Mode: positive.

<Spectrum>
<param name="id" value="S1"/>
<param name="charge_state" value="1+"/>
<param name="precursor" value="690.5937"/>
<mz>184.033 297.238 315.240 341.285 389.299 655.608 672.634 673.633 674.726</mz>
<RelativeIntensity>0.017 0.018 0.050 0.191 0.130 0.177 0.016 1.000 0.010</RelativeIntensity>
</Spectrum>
Reads as inorganic or metal-containing ion. Eluted at 3800 s.

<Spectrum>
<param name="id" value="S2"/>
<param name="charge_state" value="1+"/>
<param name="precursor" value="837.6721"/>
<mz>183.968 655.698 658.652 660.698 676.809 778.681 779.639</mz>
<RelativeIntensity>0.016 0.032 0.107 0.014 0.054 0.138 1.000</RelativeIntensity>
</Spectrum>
Tentative composition C50H94O7P+. Another ion of the same compound would help confirm this. Eluted at 3859 s.

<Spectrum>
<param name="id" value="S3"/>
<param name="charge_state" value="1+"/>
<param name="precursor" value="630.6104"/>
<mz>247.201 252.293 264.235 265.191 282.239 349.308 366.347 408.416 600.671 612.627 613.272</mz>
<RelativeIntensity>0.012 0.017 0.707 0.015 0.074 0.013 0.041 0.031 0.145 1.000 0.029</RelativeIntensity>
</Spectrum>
Reads as inorganic or metal-containing ion. A better scan would help confirm this. Eluted at 3829 s.

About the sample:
Source: Homo sapiens
Instrument: LTQ Orbitrap Velos
Sample metadata: material: cultured lung cells, lipid extract; strain: Calu-3; treatment: mock infection; time: 48 h; extract: MPLEx chloroform/methanol, organic phase (lipids); method: lipidomics LC-MS/MS, positive mode, C18 column, LTQ Orbitrap Velos
Title: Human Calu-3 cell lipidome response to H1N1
